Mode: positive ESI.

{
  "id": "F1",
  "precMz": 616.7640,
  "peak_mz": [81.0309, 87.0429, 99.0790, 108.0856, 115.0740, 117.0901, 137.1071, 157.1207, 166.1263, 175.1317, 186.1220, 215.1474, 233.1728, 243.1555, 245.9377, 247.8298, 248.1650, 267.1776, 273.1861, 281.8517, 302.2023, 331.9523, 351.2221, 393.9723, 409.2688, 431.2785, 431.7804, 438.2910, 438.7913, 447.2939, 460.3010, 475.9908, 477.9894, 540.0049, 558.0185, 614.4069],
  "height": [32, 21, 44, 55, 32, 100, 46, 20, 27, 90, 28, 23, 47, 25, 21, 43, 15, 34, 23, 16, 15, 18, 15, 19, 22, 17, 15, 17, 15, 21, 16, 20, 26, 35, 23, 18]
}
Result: Reads as inorganic or metal-containing ion. This scan alone may not settle the call. RT = 534 s

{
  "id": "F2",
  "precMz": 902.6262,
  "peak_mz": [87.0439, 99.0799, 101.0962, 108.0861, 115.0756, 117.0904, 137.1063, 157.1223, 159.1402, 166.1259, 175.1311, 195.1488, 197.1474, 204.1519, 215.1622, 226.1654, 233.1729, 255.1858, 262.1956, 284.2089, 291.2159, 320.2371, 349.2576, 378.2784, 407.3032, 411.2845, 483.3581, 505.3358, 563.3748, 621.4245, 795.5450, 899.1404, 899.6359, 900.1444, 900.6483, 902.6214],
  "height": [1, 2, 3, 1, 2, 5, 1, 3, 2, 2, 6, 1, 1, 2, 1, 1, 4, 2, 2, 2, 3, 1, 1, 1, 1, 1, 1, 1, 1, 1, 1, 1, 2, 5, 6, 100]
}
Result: Low-mass fragments fit 157.1223 C9H17O2+, 137.1063 C8H13N2+, 115.0756 C6H11O2+, 101.0962 C6H13O+, 87.0439 C4H7O2+. RT = 538 s

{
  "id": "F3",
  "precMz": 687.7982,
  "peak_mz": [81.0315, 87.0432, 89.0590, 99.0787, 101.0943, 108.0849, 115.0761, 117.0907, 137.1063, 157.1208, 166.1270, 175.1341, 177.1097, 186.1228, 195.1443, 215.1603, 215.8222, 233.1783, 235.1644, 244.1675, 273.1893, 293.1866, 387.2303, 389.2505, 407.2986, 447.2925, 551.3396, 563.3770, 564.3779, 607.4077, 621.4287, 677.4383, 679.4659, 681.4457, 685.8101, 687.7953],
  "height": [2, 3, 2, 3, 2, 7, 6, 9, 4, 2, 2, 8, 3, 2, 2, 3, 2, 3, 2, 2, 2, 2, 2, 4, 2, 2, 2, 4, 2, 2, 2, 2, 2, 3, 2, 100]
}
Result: Low-mass fragments fit 137.1063 C8H13N2+, 117.0907 C6H13O2+, 89.0590 C4H9O2+, 87.0432 C4H7O2+. Commonly read as 89.0590 (polyethylene glycol unit), though other structures fit. RT = 538 s

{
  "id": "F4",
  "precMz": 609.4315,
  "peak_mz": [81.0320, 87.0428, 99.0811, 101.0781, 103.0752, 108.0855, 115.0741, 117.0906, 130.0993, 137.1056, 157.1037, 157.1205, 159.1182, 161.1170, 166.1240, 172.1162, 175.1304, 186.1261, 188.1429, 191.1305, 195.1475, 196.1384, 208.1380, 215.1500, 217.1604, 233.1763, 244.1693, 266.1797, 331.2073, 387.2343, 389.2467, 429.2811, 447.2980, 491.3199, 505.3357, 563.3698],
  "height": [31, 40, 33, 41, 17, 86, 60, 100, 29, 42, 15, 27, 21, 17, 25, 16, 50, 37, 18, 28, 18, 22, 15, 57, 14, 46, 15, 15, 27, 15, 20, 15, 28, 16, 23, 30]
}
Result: Low-mass fragments fit 161.1170 C8H17O3+, 117.0906 C6H13O2+, 103.0752 C5H11O2+. RT = 534 s

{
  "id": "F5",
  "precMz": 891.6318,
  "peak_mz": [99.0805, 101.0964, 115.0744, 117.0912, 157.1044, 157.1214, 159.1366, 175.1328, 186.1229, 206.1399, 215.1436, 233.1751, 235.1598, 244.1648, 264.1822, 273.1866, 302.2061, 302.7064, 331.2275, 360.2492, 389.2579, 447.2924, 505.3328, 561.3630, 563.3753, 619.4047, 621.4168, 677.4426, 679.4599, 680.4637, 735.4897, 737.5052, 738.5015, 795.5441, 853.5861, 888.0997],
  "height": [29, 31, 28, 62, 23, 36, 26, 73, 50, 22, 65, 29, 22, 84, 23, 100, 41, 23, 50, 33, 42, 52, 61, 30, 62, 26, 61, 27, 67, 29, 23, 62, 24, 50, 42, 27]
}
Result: Low-mass fragments fit 117.0912 C6H13O2+, 101.0964 C6H13O+, 99.0805 C6H11O+. RT = 539 s

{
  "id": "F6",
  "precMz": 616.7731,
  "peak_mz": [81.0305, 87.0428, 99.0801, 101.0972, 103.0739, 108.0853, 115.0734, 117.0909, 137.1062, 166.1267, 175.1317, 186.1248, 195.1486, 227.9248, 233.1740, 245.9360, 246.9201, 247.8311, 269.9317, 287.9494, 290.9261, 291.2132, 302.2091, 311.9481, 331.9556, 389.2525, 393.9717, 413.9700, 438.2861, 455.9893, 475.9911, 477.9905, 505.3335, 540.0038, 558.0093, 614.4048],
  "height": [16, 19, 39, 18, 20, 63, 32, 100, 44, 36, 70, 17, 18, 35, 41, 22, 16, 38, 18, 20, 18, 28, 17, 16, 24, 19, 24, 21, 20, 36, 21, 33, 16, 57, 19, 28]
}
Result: Low-mass fragments fit 137.1062 C8H13N2+, 117.0909 C6H13O2+, 99.0801 C6H11O+. RT = 532 s

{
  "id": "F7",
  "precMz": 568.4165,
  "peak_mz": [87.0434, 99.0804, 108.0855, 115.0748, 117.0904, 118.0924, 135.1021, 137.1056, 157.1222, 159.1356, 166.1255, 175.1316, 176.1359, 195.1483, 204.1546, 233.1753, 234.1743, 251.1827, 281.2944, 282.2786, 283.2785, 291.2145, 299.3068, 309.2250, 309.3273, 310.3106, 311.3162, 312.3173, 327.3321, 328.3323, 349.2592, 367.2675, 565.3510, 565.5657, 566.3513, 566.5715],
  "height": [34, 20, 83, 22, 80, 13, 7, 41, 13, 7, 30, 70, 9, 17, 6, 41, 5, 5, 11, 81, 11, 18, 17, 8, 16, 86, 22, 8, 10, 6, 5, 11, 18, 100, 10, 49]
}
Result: Low-mass fragments fit 157.1222 C9H17O2+, 115.0748 C6H11O2+, 99.0804 C6H11O+, 87.0434 C4H7O2+. RT = 531 s

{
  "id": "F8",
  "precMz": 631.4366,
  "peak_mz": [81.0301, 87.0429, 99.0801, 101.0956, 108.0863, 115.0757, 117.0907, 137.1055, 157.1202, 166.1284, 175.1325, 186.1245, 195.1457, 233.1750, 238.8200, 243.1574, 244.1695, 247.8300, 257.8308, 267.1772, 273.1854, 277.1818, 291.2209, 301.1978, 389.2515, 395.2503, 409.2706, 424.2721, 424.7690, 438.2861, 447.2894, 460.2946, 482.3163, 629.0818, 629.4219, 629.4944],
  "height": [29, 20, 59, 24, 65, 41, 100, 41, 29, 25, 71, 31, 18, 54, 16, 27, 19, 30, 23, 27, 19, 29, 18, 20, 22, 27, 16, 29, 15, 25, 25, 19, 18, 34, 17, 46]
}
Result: Low-mass fragments fit 117.0907 C6H13O2+, 115.0757 C6H11O2+, 99.0801 C6H11O+. RT = 533 s

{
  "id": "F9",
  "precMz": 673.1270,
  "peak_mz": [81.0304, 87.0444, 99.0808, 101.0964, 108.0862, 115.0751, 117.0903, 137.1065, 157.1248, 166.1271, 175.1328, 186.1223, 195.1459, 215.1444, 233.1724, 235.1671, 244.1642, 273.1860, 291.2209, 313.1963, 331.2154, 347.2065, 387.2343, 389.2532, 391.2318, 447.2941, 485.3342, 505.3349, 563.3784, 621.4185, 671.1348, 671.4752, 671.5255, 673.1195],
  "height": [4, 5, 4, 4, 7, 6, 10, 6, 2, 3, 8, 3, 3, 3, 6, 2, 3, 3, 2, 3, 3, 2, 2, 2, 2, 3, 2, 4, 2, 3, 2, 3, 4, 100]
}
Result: Low-mass fragments fit 137.1065 C8H13N2+, 115.0751 C6H11O2+, 101.0964 C6H13O+, 99.0808 C6H11O+, 87.0444 C4H7O2+. RT = 539 s

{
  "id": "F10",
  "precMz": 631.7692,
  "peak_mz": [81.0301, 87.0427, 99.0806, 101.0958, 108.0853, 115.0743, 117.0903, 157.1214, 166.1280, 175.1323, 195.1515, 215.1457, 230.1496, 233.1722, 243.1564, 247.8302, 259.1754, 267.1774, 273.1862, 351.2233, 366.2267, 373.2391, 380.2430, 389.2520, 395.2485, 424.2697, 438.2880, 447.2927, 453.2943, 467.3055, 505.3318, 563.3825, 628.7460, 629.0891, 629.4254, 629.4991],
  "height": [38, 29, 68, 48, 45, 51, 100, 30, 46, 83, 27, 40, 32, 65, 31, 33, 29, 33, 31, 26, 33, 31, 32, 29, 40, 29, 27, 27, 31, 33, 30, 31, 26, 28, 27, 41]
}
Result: Low-mass fragments fit 101.0958 C6H13O+, 99.0806 C6H11O+. RT = 533 s

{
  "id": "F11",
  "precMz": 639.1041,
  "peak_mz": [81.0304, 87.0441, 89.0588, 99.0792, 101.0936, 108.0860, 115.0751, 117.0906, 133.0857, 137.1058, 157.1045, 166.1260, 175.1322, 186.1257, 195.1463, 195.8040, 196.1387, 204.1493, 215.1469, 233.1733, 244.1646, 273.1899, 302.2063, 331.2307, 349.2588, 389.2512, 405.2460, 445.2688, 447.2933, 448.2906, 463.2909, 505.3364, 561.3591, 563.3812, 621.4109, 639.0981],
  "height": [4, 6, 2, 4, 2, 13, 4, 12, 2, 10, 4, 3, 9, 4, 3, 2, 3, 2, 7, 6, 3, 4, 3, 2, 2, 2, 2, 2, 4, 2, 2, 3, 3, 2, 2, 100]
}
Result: Low-mass fragments fit 133.0857 C6H13O3+, 117.0906 C6H13O2+, 115.0751 C6H11O2+, 89.0588 C4H9O2+, 87.0441 C4H7O2+. Commonly read as 89.0588 (polyethylene glycol unit), though other structures fit. RT = 531 s

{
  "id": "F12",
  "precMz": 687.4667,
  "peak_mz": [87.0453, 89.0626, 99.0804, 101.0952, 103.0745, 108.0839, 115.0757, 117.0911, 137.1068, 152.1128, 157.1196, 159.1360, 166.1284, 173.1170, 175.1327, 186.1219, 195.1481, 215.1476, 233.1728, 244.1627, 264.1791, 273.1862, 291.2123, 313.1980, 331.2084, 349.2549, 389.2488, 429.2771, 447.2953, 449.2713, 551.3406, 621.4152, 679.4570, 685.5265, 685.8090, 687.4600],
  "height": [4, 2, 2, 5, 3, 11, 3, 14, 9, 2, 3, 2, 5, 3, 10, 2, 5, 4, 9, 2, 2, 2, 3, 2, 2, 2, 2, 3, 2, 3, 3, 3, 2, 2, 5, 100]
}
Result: Low-mass fragments fit 173.1170 C9H17O3+, 137.1068 C8H13N2+, 117.0911 C6H13O2+, 115.0757 C6H11O2+, 99.0804 C6H11O+. RT = 537 s

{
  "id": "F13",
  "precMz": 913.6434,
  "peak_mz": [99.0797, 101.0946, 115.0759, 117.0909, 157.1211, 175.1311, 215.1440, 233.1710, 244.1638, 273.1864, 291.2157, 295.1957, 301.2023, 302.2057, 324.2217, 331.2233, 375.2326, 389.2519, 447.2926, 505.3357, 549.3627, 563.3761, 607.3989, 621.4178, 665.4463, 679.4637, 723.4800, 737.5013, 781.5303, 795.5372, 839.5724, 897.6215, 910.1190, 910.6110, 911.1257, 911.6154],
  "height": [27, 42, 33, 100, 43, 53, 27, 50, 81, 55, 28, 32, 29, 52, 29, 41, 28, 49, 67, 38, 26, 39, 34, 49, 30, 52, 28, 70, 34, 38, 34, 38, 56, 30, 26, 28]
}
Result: Low-mass fragments fit 117.0909 C6H13O2+. RT = 535 s

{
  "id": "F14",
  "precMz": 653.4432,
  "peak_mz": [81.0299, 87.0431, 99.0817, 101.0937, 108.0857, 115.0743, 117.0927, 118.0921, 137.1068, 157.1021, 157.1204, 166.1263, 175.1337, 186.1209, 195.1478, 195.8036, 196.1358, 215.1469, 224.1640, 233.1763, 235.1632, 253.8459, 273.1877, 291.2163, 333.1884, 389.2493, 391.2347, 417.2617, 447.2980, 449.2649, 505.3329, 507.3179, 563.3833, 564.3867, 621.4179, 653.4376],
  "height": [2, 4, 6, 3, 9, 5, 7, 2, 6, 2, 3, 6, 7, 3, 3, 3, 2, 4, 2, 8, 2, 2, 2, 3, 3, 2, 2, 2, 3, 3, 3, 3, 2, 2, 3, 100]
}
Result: Low-mass fragments fit 137.1068 C8H13N2+, 87.0431 C4H7O2+. RT = 529 s

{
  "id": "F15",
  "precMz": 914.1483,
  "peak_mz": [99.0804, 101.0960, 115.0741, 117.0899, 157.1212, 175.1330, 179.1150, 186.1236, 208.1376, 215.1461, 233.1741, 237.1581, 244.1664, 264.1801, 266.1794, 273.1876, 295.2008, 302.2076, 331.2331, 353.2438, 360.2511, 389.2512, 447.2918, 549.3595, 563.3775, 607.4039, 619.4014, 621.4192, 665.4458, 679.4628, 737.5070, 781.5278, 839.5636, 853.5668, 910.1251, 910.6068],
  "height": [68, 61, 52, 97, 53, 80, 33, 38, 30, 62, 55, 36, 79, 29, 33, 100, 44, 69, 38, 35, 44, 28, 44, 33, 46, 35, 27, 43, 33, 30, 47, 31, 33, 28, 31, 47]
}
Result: Low-mass fragments fit 101.0960 C6H13O+, 99.0804 C6H11O+. RT = 536 s

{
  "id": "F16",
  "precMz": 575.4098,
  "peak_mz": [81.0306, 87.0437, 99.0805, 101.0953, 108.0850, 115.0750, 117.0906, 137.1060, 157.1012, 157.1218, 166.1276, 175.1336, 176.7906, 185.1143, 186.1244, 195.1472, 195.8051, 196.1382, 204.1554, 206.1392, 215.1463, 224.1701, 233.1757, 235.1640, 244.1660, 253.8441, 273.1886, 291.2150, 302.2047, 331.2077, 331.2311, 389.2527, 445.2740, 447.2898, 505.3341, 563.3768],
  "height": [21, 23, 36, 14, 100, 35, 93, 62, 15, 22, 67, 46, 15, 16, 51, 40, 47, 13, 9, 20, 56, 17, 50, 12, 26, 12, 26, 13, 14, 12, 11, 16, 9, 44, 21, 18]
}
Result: Low-mass fragments fit 157.1218 C9H17O2+, 157.1012 C12H13+, 117.0906 C6H13O2+, 115.0750 C6H11O2+, 99.0805 C6H11O+, 87.0437 C4H7O2+. RT = 531 s
